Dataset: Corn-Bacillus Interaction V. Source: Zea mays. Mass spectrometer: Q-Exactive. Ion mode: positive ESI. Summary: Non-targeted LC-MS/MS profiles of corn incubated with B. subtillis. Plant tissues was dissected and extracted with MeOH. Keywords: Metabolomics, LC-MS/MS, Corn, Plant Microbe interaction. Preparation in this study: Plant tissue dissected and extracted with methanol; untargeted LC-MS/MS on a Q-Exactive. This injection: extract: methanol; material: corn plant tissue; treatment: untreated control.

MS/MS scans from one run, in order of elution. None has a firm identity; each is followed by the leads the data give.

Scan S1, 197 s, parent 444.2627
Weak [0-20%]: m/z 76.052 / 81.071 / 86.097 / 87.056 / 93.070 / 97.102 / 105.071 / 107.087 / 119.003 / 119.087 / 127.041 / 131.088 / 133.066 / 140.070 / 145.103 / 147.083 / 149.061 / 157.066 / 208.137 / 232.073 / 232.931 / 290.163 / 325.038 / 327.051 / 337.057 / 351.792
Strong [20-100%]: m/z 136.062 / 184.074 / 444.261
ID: Small ions: 87.056 C3H7N2O+, 86.097 C5H12N+, 81.071 C6H9+. Formula: undetermined. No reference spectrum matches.

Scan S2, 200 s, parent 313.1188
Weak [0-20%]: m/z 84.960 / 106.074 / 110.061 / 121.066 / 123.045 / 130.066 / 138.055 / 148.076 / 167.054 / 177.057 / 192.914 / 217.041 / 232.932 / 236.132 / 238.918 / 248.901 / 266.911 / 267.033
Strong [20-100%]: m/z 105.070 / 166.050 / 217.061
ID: Ion C17H17N2O4+, likely [M+H]+ of C17H16N2O4; structure open. Confidence 0.89.
Structure candidates for C17H16N2O4 [M+H]+, most likely first: COc1ccc2c(c1)oc(=O)n2C(=O)NCCc1ccccc1 (in silico): 0.08; COc1ccc2oc(=O)n(C(=O)NCCc3ccccc3)c2c1 (in silico): 0.06; something else: 0.86
Peak assignments: 217.061 = C11H9N2O3+; 166.050 = C8H8NO3+; 148.076 = C9H10NO+; 138.055 = C7H8NO2+; 105.070 = C8H9+

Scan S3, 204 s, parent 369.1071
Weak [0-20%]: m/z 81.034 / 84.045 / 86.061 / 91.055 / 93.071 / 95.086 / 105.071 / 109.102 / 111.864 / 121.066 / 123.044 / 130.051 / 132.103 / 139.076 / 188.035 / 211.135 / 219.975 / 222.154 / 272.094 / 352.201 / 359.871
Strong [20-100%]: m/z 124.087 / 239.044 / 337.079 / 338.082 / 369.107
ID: Losses from the precursor: CH4O to 337.079. Small ions: 121.066 C8H9O+. Candidate ion formulas, none certain: C19H17N2O6+ (86% of fragment height). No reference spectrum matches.

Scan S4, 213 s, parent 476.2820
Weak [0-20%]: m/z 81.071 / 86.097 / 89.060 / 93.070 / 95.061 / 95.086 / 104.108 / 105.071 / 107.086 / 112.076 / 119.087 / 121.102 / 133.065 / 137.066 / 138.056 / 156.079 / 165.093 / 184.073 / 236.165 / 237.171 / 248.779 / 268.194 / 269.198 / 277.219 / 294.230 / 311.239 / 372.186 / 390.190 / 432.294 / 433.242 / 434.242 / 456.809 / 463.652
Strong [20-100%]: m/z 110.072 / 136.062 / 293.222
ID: Losses from the precursor: CO2 to 432.294. Small ions: 104.108 C5H14NO+, 81.071 C6H9+. Formula: undetermined. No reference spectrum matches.

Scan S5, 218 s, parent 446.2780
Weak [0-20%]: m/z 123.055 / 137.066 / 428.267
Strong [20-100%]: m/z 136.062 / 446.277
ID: Formula: undetermined. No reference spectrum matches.

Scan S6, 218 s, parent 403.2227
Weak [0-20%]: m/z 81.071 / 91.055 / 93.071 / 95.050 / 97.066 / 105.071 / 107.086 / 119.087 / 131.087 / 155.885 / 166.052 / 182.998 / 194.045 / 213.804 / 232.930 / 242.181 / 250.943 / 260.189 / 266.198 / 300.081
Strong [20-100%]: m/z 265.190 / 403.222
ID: Best ion formula, uncertain: C25H32NaO3+. Another ion of the same compound would help confirm this.

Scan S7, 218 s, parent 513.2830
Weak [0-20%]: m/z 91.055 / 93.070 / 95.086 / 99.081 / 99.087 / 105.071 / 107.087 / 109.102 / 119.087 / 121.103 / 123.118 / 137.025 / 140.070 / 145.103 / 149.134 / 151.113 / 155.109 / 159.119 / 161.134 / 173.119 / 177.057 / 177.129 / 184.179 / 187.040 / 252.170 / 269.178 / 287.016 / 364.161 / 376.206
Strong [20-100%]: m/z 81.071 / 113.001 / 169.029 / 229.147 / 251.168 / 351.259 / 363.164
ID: Small ions: 123.118 C9H15+, 119.087 C9H11+, 109.102 C8H13+, 107.087 C8H11+, 105.071 C8H9+, 99.081 C6H11O+, 95.086 C7H11+, 93.070 C7H9+, 91.055 C7H7+, 81.071 C6H9+. Formula: undetermined. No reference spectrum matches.

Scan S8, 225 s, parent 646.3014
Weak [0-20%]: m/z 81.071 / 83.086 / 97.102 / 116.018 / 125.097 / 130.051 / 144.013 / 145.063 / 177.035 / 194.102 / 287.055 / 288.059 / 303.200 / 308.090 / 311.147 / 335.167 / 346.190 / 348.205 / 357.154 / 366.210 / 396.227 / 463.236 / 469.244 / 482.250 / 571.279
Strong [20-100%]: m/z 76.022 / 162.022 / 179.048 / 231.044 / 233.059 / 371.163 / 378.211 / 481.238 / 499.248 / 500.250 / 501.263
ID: Small ions: 125.097 C8H13O+, 97.102 C7H13+, 83.086 C6H11+, 81.071 C6H9+. Candidate ion formulas, none certain: C32H49NNaO9S+ (100% of fragment height). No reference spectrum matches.

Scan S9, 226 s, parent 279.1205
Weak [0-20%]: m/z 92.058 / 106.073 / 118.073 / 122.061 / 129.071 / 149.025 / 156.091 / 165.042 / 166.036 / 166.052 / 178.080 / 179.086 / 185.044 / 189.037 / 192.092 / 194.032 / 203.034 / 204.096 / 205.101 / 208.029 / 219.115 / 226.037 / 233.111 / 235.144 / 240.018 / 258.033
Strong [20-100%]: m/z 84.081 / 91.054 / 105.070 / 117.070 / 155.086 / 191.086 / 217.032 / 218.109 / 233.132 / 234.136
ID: Small ions: 155.086 C12H11+, 117.070 C9H9+, 105.070 C8H9+, 91.054 C7H7+, 84.081 C5H10N+. Commonly read as 91.054 (benzyl or tropylium), 84.081 (lysine or pipecolate immonium), though other structures fit. Formula: undetermined. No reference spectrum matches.

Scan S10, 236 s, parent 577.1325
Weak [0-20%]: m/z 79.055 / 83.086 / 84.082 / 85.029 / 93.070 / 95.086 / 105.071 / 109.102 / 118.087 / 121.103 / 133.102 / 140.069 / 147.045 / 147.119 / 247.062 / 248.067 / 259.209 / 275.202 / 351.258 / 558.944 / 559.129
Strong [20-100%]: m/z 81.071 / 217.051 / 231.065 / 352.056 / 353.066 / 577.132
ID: Small ions: 118.087 C5H12NO2+, 109.102 C8H13+, 105.071 C8H9+, 95.086 C7H11+, 93.070 C7H9+, 85.029 C4H5O2+, 84.082 C5H10N+, 83.086 C6H11+, 81.071 C6H9+, 79.055 C6H7+. Formula: undetermined. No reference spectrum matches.

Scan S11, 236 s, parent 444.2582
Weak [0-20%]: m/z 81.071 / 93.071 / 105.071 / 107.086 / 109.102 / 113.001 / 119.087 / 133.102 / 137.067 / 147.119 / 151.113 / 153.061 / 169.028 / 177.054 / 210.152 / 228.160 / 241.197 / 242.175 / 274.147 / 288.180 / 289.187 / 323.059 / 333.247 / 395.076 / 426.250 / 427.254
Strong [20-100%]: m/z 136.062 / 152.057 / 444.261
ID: Losses from the precursor: H2O to 426.250. Small ions: 81.071 C6H9+. Formula: undetermined. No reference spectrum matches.

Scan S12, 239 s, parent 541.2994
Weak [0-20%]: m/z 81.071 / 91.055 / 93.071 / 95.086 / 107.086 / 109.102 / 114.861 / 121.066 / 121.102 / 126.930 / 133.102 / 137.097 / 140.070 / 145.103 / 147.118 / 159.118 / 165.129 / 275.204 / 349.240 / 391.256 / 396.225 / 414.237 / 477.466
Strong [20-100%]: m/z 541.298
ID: Small ions: 159.118 C12H15+, 133.102 C10H13+, 121.102 C9H13+, 109.102 C8H13+, 107.086 C8H11+, 95.086 C7H11+, 93.071 C7H9+, 91.055 C7H7+, 81.071 C6H9+. Commonly read as 91.055 (benzyl or tropylium), though other structures fit. Formula: undetermined. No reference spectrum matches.

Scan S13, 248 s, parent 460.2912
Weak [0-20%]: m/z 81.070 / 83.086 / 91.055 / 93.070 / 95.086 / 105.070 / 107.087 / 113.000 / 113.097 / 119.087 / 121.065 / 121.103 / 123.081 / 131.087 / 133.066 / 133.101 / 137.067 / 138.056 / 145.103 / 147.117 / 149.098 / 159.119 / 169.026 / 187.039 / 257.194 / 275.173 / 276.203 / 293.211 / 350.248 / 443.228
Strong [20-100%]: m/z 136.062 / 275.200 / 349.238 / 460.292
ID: Small ions: 147.117 C11H15+, 133.101 C10H13+, 107.087 C8H11+, 105.070 C8H9+, 95.086 C7H11+, 93.070 C7H9+, 81.070 C6H9+. Formula: undetermined. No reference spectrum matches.

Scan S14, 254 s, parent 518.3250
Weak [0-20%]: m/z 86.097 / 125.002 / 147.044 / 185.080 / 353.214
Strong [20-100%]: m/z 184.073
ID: Ion C26H49NO7P+, likely [M+H]+ of C26H48NO7P; structure open. Class: Glycerophospholipids. Confidence 0.85.
Peak assignments: 184.073 = C5H15NO4P+; 147.044 = C9H7O2+; 86.097 = C5H12N+

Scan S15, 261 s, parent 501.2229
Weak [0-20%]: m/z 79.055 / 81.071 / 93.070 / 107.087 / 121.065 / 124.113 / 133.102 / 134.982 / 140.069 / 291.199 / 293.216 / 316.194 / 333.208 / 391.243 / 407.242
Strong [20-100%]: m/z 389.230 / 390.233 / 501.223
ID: Small ions: 93.070 C7H9+, 81.071 C6H9+. Formula: undetermined. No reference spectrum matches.

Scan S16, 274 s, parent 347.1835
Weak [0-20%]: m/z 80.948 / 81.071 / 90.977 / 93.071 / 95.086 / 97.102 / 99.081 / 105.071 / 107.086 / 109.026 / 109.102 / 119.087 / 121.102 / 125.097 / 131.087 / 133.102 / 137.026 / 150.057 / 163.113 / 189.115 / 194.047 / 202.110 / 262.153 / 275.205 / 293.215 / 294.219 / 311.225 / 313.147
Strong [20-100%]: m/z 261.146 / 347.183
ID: Best ion formula, uncertain: C18H28NaO5+. Another ion of the same compound would help confirm this. Confidence 0.60.
Peak assignments: 347.183 = precursor; 261.146 = C14H22NaO3+; 133.102 = C10H13+; 125.097 = C8H13O+; 109.102 = C8H13+; 107.086 = C8H11+; 99.081 = C6H11O+; 97.102 = C7H13+; 95.086 = C7H11+; 93.071 = C7H9+; 81.071 = C6H9+
